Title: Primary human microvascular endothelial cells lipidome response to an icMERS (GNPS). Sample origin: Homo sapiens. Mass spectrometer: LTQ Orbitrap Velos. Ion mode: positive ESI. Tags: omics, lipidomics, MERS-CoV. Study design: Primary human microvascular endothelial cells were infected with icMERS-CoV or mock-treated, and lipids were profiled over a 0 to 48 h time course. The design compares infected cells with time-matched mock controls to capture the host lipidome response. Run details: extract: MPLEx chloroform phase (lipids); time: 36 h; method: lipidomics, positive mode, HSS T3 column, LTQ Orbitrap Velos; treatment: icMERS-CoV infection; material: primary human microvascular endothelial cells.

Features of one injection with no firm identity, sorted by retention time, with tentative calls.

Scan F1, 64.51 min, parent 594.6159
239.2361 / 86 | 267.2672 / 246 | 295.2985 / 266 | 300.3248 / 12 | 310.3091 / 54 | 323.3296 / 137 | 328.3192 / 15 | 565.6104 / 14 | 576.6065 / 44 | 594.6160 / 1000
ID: Best ion formula, uncertain: C39H80NO2+. This scan alone may not settle the call.
Peak formulas, by exact mass: 594.6160 C39H80NO2+ (precursor); 576.6065 C39H78NO+ (H2O lost); 328.3192 C20H42NO2+; 323.3296 C22H43O+; 310.3091 C20H40NO+; 300.3248 C19H42NO+; 295.2985 C20H39O+; 267.2672 C18H35O+; 239.2361 C16H31O+

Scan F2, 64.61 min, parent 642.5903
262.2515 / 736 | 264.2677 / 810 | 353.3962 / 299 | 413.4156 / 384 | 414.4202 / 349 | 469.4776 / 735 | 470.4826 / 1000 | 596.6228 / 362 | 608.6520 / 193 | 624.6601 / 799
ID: Best ion formula, uncertain: C39H78NO5+. What was isolated is the M+2 isotope of that ion.

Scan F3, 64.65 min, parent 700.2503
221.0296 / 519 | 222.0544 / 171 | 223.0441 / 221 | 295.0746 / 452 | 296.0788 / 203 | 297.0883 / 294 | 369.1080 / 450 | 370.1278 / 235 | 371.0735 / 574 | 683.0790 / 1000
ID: Likely siloxane background ion. This scan alone may not settle the call.

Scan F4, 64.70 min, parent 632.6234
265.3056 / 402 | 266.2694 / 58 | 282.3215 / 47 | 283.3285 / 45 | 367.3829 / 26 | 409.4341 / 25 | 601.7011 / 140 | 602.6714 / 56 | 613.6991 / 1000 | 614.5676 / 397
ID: Best ion formula, uncertain: C42H80NO2+. What was isolated is the M+2 isotope of that ion.

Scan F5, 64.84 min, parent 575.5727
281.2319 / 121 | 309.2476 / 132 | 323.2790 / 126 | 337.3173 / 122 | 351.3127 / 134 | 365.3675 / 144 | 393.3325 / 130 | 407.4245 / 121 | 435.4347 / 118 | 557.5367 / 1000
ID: Best ion formula, uncertain: C39H75O2+. Another ion of the same compound would help confirm this. Some main peaks are unassigned, so the spectrum may be mixed.

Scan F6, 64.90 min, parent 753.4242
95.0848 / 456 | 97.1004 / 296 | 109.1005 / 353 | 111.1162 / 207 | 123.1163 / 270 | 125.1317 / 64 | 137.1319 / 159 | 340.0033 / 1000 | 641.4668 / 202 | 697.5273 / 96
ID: By mass alone: 137.1319 C10H17+, 125.1317 C9H17+, 123.1163 C9H15+, 111.1162 C8H15+, 109.1005 C8H13+, 97.1004 C7H13+, 95.0848 C7H11+.

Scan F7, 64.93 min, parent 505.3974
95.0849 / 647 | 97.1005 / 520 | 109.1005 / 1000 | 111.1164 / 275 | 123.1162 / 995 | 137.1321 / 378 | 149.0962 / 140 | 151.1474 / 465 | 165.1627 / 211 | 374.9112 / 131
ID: Formula candidates: C30H53N2O4+ 0.87. The first would be C30H52N2O4 as [M+H]+. Under C30H53N2O4+: main product ions: 165.1627 C12H21+, 151.1474 C11H19+, 149.0962 C10H13O+, 137.1321 C10H17+, 123.1162 C9H15+, 111.1164 C8H15+, 109.1005 C8H13+, 97.1005 C7H13+, 95.0849 C7H11+.

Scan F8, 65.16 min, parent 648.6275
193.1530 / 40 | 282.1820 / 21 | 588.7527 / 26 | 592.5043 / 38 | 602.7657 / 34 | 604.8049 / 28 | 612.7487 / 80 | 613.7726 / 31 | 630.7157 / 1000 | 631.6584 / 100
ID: Likely inorganic or metal-containing ion.

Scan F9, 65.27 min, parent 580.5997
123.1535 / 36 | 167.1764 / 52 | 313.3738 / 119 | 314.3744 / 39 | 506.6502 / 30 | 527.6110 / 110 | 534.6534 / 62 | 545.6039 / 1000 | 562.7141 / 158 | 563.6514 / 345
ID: Best ion formula, uncertain: C38H78NO2+. This scan alone may not settle the call. Some main peaks are unassigned, so the spectrum may be mixed.

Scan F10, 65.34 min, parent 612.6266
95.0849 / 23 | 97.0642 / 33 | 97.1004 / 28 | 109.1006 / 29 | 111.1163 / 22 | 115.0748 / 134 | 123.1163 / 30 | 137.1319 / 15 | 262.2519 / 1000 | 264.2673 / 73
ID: Formula candidates: C39H82NO3+ 0.84. Under C39H82NO3+: fragment formulas: 264.2673 C18H34N+, 262.2519 C18H32N+, 115.0748 C6H11O2+.

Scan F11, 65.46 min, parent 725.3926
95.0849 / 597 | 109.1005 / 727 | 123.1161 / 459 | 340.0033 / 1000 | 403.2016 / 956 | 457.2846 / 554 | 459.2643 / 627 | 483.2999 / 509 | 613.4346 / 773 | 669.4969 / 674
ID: By mass alone: 123.1161 C9H15+, 109.1005 C8H13+, 95.0849 C7H11+.

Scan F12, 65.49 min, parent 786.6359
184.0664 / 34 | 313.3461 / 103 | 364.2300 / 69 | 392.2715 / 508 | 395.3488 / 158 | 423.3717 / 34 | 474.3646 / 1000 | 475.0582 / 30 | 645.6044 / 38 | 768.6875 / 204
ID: Composition C45H89NO7P+; not identified further. This scan alone may not settle the call.

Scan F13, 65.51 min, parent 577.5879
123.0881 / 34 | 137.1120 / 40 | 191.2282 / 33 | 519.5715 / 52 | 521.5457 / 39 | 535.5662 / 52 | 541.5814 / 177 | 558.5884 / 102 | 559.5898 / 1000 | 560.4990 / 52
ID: Best ion formula, uncertain: C39H77O2+. This scan alone may not settle the call.

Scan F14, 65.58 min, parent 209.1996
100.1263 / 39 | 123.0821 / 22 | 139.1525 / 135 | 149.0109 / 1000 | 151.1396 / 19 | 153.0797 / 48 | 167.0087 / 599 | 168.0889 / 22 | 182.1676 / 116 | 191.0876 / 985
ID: Composition C13H25N2+; not identified further. This scan alone may not settle the call. Some main peaks are unassigned, so the spectrum may be mixed.

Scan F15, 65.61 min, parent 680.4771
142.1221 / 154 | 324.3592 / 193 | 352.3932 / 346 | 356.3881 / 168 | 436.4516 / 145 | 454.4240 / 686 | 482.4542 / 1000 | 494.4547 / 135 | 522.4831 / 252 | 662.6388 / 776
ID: By mass alone: 142.1221 C8H16NO+.
